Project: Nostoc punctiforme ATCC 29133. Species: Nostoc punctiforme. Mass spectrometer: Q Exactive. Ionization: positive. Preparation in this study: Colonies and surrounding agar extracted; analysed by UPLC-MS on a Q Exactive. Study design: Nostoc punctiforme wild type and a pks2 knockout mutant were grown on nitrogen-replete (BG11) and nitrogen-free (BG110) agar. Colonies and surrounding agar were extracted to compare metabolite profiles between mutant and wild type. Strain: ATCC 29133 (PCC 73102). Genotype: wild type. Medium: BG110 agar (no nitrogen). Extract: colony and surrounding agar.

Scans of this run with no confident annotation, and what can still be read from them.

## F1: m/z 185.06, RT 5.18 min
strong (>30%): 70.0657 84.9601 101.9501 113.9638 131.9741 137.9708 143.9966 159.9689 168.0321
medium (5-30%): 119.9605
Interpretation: Low-mass fragments fit 70.0657 C4H8N+. Often a marker: 70.0657 (proline immonium); isomers are possible.

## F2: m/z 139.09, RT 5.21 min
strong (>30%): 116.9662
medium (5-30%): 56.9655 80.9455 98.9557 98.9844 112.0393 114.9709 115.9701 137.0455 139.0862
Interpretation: No annotation.

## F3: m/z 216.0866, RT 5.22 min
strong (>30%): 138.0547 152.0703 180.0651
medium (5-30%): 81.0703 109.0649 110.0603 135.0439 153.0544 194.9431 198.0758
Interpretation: Low-mass fragments fit 110.0603 C6H8NO+, 109.0649 C7H9O+, 81.0703 C6H9+.

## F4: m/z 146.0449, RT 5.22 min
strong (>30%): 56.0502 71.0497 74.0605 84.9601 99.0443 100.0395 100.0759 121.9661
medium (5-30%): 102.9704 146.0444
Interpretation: Low-mass fragments fit 100.0395 C4H6NO2+, 99.0443 C5H7O2+, 74.0605 C3H8NO+, 71.0497 C4H7O+, 56.0502 C3H6N+.

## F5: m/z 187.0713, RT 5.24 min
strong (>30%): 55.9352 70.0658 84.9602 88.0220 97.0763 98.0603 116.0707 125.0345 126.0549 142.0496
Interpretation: Low-mass fragments fit 142.0496 C6H8NO3+, 125.0345 C5H5N2O2+, 116.0707 C5H10NO2+, 98.0603 C5H8NO+, 97.0763 C5H9N2+, 70.0658 C4H8N+. Often a marker: 70.0658 (proline immonium); isomers are possible.

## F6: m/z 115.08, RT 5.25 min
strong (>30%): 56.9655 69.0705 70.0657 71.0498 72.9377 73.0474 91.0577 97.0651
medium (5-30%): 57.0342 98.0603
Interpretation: No annotation.

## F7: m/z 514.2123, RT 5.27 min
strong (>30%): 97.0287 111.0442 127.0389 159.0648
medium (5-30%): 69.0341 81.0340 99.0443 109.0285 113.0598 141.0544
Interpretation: Low-mass fragments fit 113.0598 C6H9O2+, 111.0442 C6H7O2+, 109.0285 C6H5O2+, 99.0443 C5H7O2+, 97.0287 C5H5O2+, 81.0340 C5H5O+, 69.0341 C4H5O+.

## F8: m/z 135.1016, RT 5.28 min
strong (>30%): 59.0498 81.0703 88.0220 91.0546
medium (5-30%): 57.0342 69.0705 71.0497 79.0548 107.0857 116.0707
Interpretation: Low-mass fragments fit 69.0705 C5H9+, 59.0498 C3H7O+.
